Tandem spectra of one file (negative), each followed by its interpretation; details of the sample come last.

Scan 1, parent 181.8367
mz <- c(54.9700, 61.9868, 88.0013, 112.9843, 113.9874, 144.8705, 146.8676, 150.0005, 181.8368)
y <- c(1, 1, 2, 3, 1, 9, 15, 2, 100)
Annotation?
Likely inorganic or metal-containing ion. (p = 0.80). RT = 1885 s CE 21.5.

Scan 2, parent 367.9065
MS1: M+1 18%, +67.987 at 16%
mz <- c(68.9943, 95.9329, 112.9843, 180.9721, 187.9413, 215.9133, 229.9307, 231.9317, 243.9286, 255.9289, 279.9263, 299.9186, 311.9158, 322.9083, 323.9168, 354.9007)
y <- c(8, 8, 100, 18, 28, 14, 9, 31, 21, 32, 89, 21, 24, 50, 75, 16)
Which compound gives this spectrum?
Likely inorganic or metal-containing ion. (p = 0.80). RT = 1886 s CE 21.5.

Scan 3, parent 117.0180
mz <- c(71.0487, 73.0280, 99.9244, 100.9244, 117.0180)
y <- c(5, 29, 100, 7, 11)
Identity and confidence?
Likely inorganic or metal-containing ion. (p = 0.80) The spectrum may be mixed. RT = 1887 s CE 21.5.

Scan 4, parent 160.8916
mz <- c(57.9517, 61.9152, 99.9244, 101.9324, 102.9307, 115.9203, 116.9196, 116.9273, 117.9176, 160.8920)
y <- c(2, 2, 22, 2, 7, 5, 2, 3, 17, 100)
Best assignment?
Likely inorganic or metal-containing ion. (p = 0.80) The spectrum may be mixed. RT = 1888 s CE 21.5.

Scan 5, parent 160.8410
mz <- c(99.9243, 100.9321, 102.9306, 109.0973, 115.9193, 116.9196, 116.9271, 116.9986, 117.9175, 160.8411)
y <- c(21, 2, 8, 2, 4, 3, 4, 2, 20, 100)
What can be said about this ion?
Likely inorganic or metal-containing ion. (p = 0.80) The spectrum may be mixed. RT = 1887 s CE 21.5.

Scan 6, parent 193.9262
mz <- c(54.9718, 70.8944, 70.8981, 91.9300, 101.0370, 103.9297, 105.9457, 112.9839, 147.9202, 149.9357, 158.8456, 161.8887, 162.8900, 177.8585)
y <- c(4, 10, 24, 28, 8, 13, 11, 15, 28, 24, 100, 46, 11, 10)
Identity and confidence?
Likely inorganic or metal-containing ion. (p = 0.80) The spectrum may be mixed. RT = 1887 s CE 21.5.

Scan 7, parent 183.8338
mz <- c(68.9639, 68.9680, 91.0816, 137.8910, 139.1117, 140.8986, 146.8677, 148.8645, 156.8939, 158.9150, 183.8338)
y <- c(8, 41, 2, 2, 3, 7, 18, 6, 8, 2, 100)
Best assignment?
Likely inorganic or metal-containing ion. (p = 0.80). RT = 1884 s CE 21.5.

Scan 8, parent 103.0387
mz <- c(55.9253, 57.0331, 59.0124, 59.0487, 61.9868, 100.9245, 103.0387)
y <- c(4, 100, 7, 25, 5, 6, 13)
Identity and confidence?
Neutral losses: CO2 to 59.0487, CH2O2 to 57.0331. Formula: undetermined. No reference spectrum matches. RT = 1886 s CE 21.5.

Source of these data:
Organism or sample type: Solanum lycopersicum
Mass spectrometer: Thermo Q Exactive Plus Orbitrap
Study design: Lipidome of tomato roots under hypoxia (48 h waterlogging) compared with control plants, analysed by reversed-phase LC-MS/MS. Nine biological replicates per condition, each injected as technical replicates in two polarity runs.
Run details: material: roots; method: C30 reversed phase, negative mode; strain: Moneymaker; treatment: hypoxia (48 h waterlogging); extract: isopropanol/chloroform/methanol lipid extraction
Title: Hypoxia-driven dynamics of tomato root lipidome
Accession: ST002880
